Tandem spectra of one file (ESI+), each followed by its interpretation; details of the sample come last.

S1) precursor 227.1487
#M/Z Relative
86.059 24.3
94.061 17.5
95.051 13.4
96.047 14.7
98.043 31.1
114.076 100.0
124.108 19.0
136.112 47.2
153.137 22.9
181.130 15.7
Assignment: The ion at 114.076 would be the monomer if this is a proton-bound dimer. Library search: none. No confident formula. Low-mass fragments fit 153.137 C9H17N2+, 86.059 C4H8NO+. Observed at 6.4 min.

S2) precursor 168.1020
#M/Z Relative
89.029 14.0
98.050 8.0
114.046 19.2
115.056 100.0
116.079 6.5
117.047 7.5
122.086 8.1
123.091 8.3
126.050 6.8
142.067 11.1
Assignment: Ion formula probably C9H14NO2+. Some main peaks are unassigned, so the spectrum may be mixed. Observed at 6.9 min.

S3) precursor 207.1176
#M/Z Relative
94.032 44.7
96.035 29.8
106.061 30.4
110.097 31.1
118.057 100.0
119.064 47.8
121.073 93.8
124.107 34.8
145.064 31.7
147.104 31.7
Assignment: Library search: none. No confident formula. Observed at 6.5 min.

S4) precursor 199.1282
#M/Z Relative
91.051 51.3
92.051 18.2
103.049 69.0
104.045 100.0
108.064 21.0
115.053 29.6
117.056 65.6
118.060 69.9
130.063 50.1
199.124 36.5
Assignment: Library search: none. No confident formula. Neutral losses: C3H9NO2 to 108.064. Observed at 7.4 min.

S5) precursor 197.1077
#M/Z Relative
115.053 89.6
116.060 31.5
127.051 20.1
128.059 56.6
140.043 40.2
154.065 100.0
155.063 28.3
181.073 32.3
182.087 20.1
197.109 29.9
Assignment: Ion C13H13N2+, likely [M+H]+ of C13H12N2; structure open. Some main peaks are unassigned, so the spectrum may be mixed. Observed at 7.9 min.

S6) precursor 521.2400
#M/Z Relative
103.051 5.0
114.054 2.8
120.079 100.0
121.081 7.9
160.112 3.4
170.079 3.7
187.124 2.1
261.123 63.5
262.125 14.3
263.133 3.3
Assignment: The ion is C28H33N4O6+. Observed at 6.8 min.

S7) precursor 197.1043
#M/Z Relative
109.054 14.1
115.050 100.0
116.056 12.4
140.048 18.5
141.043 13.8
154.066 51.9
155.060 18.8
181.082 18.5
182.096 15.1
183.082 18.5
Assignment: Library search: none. No confident formula. Low-mass fragments fit 141.043 C9H5N2+. Observed at 7.9 min.

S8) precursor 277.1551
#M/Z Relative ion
91.048 19.7
103.053 6.3 C8H7+
107.050 100.0 C7H7O+
108.051 11.8
113.031 6.0
114.040 6.0
119.046 7.6
121.063 5.7
136.075 21.7 C8H10NO+
277.152 17.6 C15H21N2O3+ (precursor)
Assignment: Ion C15H21N2O3+, likely [M+H]+ of C15H20N2O3; structure open. A better scan would help confirm this. Observed at 7.7 min.

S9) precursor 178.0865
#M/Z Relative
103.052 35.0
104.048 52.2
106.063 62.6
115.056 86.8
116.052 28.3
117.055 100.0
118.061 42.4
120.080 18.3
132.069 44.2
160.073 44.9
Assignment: Ion formula probably C10H12NO2+. This ion alone may not settle the call. Some main peaks are unassigned, so the spectrum may be mixed. Observed at 7.1 min.

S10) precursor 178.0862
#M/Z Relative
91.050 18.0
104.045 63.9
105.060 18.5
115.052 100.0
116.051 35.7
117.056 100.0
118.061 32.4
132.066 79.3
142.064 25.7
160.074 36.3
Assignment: Ion formula probably C10H12NO2+. This ion alone may not settle the call. Some main peaks are unassigned, so the spectrum may be mixed. Observed at 7.6 min.

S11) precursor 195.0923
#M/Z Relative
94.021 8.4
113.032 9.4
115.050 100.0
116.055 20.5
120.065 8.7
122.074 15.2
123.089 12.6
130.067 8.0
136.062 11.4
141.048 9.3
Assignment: Ion formula probably C13H11N2+. Some main peaks are unassigned, so the spectrum may be mixed. Observed at 7.3 min.

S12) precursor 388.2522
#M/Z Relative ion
111.041 9.9
133.082 16.5
150.071 10.1
270.090 10.0
327.197 17.3 C18H31O3S+ loss of C2H7NO
328.199 13.5
371.224 100.0 C20H35O4S+ loss of NH3
372.236 19.9
373.131 11.8
386.132 26.3
Assignment: Ion formula probably C20H38NO4S+. Observed at 6.7 min.

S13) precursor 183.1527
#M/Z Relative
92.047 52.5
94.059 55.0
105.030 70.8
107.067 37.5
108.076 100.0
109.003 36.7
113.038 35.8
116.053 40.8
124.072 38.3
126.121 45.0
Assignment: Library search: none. No confident formula. Observed at 7.8 min.

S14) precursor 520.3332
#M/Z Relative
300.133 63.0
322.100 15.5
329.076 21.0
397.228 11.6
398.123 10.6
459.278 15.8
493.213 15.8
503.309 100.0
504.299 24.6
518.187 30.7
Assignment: Ion formula probably C22H50NO12+. The call may need more than this one scan. Observed at 8.0 min.

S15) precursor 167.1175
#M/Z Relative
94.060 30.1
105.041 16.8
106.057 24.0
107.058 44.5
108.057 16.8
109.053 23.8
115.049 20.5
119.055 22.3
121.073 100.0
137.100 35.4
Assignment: Ion formula probably C9H15N2O+. A better scan would help confirm this. Some main peaks are unassigned, so the spectrum may be mixed. Observed at 7.2 min.

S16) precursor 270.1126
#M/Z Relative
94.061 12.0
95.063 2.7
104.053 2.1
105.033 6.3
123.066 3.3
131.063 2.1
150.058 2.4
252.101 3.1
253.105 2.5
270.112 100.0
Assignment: Ion formula probably C16H16NO3+. This ion alone may not settle the call. Observed at 7.7 min.

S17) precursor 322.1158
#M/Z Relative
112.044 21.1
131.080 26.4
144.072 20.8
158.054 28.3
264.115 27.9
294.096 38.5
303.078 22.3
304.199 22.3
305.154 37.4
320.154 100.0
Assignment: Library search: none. No confident formula. Observed at 7.9 min.

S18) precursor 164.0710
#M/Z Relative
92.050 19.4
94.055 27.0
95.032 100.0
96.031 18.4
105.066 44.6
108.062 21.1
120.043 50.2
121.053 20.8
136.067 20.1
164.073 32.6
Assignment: Ion C9H10NO2+, likely [M+H]+ of C9H9NO2; structure open. Some main peaks are unassigned, so the spectrum may be mixed. Observed at 6.6 min.

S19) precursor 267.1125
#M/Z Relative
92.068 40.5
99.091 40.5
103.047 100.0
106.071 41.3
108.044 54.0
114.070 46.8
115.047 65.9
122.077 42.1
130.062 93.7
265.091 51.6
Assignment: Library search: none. No confident formula. Low-mass fragments fit 108.044 C6H6NO+, 99.091 C5H11N2+. Observed at 6.5 min.

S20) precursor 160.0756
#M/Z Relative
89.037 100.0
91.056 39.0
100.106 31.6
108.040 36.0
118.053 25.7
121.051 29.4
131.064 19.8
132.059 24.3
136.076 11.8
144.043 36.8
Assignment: Ion C10H10NO+, likely [M+H]+ of C10H9NO; structure open. Some main peaks are unassigned, so the spectrum may be mixed. Observed at 7.1 min.

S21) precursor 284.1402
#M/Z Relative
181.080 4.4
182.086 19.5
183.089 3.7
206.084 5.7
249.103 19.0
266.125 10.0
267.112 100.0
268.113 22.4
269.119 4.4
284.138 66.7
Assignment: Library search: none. Candidate ion formulas, none certain: C16H18N3O2+ (25% of fragment height). The first would be C16H17N3O2 as [M+H]+. Neutral losses: NH3 to 267.112. Observed at 6.5 min.

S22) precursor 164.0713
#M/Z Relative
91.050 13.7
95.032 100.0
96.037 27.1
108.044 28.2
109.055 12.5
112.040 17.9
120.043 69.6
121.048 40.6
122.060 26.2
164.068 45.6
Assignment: Ion C9H10NO2+, likely [M+H]+ of C9H9NO2; structure open. Observed at 6.9 min.

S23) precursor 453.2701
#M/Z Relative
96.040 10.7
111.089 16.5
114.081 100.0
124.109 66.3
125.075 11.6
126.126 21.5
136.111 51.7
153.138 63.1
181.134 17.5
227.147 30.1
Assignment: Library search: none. No confident formula. Low-mass fragments fit 153.138 C9H17N2+, 136.111 C9H14N+. Observed at 6.4 min.

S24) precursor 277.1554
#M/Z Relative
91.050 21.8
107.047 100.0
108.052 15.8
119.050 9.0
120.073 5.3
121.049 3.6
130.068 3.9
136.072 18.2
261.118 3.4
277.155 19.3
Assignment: The ion is C15H21N2O3+. A better scan would help confirm this. Some main peaks are unassigned, so the spectrum may be mixed. Observed at 7.1 min.

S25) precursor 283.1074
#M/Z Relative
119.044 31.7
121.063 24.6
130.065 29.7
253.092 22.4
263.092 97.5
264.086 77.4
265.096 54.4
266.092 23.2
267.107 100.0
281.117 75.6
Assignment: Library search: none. No confident formula. Neutral losses: H2O to 265.096. Low-mass fragments fit 130.065 C9H8N+. Possible markers: 130.065 (indole methylene). Observed at 7.4 min.

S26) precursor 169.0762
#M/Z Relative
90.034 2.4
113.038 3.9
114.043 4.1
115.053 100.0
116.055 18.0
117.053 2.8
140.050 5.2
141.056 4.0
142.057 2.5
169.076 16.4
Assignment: The ion is C11H9N2+. A better scan would help confirm this. Some main peaks are unassigned, so the spectrum may be mixed. Observed at 6.4 min.

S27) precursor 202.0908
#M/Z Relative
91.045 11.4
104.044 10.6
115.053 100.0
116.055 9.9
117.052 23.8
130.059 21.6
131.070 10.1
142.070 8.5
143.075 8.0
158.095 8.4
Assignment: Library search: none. No confident formula. Observed at 6.9 min.

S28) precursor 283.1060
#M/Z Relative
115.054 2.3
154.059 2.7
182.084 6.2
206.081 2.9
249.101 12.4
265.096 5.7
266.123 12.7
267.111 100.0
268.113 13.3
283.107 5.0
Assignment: Ion formula probably C14H16N2NaO3+. This ion alone may not settle the call. Observed at 6.7 min.

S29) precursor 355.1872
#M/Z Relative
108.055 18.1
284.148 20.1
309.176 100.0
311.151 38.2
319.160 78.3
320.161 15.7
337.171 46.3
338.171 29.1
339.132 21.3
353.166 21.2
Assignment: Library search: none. No confident formula. Low-mass fragments fit 108.055 C5H6N3+. Observed at 7.4 min.

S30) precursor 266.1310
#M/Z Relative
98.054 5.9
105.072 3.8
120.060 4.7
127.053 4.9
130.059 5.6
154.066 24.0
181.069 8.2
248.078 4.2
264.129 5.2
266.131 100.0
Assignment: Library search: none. No confident formula. Observed at 7.8 min.

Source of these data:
Organism: Microbacteriaceae
Acquired on: micrOTOF-Q II
This injection: insecticidal activity class: C; medium: A1 liquid medium; extract: ethyl acetate; setting: marine, Antarctica; material: bacterial culture extract; method: C18 reverse phase, ESI positive, micrOTOF-Q II
Study: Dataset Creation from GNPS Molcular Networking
